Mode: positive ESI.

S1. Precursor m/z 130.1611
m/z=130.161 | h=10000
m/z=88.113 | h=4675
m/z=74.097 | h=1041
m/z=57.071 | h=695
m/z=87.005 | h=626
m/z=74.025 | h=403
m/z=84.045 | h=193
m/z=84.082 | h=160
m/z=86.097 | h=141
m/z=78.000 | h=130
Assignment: Mass differences fit C3H6 to 88.113, C4H8 to 74.097. tR 3.7 min.

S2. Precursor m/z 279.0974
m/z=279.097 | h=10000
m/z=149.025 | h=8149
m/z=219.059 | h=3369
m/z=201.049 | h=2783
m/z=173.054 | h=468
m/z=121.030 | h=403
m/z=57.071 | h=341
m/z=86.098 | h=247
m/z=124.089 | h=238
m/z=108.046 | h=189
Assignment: Ion formula probably C13H15N2O5+. The call may need more than this one scan. tR 3.7 min.
Annotated peaks: 57.071 C4H9+; 279.097 C13H15N2O5+ (precursor)

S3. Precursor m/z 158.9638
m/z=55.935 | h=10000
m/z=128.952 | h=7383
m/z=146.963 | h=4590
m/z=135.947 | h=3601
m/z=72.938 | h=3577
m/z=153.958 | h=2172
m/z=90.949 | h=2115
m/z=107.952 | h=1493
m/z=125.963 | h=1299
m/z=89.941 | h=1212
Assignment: Reads as inorganic or metal-containing ion. tR 3.8 min.

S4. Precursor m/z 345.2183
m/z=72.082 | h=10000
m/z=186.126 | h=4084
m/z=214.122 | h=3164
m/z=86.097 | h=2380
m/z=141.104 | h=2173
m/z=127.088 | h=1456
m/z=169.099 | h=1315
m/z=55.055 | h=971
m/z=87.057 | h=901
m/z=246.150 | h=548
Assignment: Likely formula C20H28N2O3 ([M+H]+, ion C20H29N2O3+). A better scan would help confirm this. tR 3.8 min.
Annotated peaks: 72.082 C4H10N+; 86.097 C5H12N+; 214.122 C14H16NO+ (C6H13NO2 lost); 246.150 C15H20NO2+ (C5H9NO lost)

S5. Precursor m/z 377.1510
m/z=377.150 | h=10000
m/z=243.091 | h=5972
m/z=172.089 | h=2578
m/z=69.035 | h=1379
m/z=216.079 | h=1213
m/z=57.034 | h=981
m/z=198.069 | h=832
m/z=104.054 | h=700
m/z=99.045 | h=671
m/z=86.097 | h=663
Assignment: Unassigned. tR 3.8 min.

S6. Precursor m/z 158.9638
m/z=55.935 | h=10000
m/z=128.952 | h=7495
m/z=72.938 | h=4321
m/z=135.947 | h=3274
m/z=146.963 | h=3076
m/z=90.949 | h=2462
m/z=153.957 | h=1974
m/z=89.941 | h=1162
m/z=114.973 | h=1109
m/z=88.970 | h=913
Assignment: Reads as inorganic or metal-containing ion. tR 3.8 min.

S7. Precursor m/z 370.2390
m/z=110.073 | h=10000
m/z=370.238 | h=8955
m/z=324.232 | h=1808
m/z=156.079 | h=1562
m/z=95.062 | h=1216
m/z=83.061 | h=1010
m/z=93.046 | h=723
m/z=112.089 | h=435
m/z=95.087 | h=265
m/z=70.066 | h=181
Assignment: Mass differences fit CH2O2 to 324.232. Tentative formulas, best first: C23H32NO3+ (57% of fragment height). The first would be C23H31NO3 as [M+H]+. tR 3.9 min.

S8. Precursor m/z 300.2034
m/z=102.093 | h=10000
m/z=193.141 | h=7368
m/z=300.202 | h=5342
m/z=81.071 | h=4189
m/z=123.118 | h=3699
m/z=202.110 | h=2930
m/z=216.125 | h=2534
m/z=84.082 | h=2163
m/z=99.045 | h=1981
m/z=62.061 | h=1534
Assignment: Ion formula probably C12H30NO7+. The call may need more than this one scan. tR 3.9 min.

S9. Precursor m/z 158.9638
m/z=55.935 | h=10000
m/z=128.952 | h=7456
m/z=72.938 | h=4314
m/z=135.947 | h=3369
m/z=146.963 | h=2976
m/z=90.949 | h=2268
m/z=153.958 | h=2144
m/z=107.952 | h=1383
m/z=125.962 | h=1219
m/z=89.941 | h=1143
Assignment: Reads as inorganic or metal-containing ion. tR 3.9 min.

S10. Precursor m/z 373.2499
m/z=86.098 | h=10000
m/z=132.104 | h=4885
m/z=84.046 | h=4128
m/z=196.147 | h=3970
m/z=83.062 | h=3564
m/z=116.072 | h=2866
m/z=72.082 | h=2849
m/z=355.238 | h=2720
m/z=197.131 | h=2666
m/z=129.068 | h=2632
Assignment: Ion formula probably C22H33N2O3+. tR 4.0 min.

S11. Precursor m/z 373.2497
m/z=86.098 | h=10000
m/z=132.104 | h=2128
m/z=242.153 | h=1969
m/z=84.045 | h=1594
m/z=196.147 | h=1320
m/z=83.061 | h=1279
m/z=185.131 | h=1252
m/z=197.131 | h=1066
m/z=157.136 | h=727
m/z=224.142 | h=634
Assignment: Ion formula probably C22H33N2O3+. tR 4.1 min.

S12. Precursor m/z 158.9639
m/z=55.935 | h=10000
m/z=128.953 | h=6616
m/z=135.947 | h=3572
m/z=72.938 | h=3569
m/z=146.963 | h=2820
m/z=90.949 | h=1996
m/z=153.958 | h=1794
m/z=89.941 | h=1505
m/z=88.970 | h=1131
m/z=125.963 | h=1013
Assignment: Reads as inorganic or metal-containing ion. tR 4.1 min.

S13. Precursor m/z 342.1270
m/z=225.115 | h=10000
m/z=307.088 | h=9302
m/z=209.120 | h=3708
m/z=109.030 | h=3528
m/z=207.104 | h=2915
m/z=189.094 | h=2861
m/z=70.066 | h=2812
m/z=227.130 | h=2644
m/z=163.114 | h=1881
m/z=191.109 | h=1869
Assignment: Mass differences fit H2O + NH3 to 307.088. Tentative formulas, best first: C18H20N3O2S+ (78% of fragment height). The first would be C18H19N3O2S as [M+H]+. Under C18H20N3O2S+: assigned ions: 307.088 C18H15N2OS+, 70.066 C4H8N+. tR 4.1 min.

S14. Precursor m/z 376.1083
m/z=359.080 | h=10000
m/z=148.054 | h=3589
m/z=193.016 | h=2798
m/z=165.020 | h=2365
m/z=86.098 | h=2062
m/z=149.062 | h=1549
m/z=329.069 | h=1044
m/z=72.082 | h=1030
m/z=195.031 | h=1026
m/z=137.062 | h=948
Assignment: Mass differences fit NH3 to 359.080. tR 4.1 min.

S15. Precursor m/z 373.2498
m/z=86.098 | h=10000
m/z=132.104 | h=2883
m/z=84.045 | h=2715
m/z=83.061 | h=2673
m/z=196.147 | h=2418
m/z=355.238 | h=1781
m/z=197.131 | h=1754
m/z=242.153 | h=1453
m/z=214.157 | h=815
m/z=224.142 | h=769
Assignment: Ion formula probably C22H33N2O3+. tR 4.1 min.

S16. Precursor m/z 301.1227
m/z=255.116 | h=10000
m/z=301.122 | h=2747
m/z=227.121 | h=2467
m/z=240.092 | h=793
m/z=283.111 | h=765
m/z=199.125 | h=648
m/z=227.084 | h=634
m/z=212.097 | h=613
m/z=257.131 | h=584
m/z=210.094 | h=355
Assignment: Mass differences fit CH2O2 to 255.116. Tentative formulas, best first: C13H21N2O4S+ (73% of fragment height). The first would be C13H20N2O4S as [M+H]+. Under C13H21N2O4S+: assigned ions: 283.111 C13H19N2O3S+, 257.131 C12H21N2O2S+, 255.116 C12H19N2O2S+, 227.121 C11H19N2OS+, 227.084 C10H15N2O2S+. tR 4.1 min.

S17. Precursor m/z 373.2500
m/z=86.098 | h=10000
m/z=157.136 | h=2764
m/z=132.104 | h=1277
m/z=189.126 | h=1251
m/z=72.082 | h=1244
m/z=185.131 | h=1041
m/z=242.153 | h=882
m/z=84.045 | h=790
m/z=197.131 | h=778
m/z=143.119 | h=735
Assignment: Ion formula probably C22H33N2O3+. tR 4.2 min.

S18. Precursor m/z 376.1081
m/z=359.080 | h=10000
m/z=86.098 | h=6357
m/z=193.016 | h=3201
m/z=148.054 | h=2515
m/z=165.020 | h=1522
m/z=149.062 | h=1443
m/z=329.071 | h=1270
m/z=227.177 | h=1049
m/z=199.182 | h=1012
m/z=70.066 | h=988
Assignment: Mass differences fit NH3 to 359.080. By mass alone: 70.066 C4H8N+. tR 4.2 min.

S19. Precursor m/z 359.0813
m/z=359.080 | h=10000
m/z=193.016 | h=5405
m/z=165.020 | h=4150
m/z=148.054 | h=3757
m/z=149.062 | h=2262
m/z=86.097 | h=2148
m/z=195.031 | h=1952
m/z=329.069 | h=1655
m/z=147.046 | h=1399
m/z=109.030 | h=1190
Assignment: Mass differences fit CH2O to 329.069. Tentative formulas, best first: C16H15N4O4S+ (86% of fragment height). tR 4.2 min.

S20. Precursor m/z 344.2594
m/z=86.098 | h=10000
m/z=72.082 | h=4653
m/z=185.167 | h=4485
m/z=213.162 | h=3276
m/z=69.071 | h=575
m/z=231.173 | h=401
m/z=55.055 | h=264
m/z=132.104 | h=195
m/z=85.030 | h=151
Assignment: Ion formula probably C22H34NO2+. The call may need more than this one scan. tR 4.3 min.

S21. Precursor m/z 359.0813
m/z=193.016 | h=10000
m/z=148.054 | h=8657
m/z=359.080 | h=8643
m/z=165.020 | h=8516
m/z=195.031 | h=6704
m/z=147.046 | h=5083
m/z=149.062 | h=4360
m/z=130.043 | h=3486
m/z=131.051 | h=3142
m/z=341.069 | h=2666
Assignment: Mass differences fit H2O to 341.069. Tentative formulas, best first: C16H15N4O4S+ (87% of fragment height). The first would be C16H14N4O4S as [M+H]+. Under C16H15N4O4S+: fragment formulas: 341.069 C16H13N4O3S+, 130.043 C4H8N3S+. tR 4.3 min.

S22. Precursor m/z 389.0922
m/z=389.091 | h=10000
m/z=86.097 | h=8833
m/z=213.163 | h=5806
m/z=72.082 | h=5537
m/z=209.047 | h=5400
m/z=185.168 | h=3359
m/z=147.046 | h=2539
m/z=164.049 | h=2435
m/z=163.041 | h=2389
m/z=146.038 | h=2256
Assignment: By mass alone: 72.082 C4H10N+. tR 4.3 min.

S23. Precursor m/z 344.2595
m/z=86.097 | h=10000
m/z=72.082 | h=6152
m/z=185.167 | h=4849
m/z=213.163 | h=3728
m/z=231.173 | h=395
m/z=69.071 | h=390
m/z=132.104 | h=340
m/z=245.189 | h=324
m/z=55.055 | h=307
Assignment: Ion formula probably C22H34NO2+. The call may need more than this one scan. tR 4.3 min.

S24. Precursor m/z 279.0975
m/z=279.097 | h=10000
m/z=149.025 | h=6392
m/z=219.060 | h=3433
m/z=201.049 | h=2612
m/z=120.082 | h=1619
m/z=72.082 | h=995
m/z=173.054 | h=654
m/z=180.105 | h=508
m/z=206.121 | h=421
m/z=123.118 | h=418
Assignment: Ion formula probably C13H15N2O5+. The call may need more than this one scan. tR 4.3 min.

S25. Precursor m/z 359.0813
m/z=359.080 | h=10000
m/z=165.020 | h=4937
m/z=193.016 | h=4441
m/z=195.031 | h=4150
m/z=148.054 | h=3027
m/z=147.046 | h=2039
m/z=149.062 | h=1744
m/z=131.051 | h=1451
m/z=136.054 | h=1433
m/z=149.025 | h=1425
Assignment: No confident match or formula. tR 4.3 min.

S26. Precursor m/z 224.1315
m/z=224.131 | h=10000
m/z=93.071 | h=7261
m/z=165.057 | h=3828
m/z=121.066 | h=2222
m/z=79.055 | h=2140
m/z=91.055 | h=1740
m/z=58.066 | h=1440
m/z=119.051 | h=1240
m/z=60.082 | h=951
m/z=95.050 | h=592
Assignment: Mass differences fit C3H9N to 165.057. tR 4.4 min.

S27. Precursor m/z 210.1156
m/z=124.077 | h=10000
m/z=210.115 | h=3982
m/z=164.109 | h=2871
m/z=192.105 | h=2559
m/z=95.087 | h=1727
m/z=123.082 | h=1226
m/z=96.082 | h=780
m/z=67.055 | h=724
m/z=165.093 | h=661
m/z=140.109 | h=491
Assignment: Mass differences fit H2O to 192.105, CH2O2 to 164.109. tR 4.4 min.

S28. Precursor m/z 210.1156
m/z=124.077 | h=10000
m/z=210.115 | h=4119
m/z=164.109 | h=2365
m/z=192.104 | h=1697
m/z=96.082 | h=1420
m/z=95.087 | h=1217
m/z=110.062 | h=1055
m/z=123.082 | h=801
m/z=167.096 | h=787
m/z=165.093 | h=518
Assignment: Mass differences fit H2O to 192.104, CH2O2 to 164.109. tR 4.4 min.

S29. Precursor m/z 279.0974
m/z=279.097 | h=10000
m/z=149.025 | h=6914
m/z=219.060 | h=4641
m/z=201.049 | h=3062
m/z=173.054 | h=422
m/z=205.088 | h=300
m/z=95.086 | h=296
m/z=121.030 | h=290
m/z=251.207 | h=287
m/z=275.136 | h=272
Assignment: Ion formula probably C13H15N2O5+. The call may need more than this one scan. tR 4.5 min.

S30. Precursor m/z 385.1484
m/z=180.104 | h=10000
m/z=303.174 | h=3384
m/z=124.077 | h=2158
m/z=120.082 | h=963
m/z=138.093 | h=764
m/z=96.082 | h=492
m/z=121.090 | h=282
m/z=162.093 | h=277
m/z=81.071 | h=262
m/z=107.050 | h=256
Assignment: Ion formula probably C16H26NaO9+. This ion alone may not settle the call. Some main peaks are unassigned, so the spectrum may be mixed. tR 4.5 min.

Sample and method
Source: Mus musculus
Acquired on: Q Exactive
Dataset: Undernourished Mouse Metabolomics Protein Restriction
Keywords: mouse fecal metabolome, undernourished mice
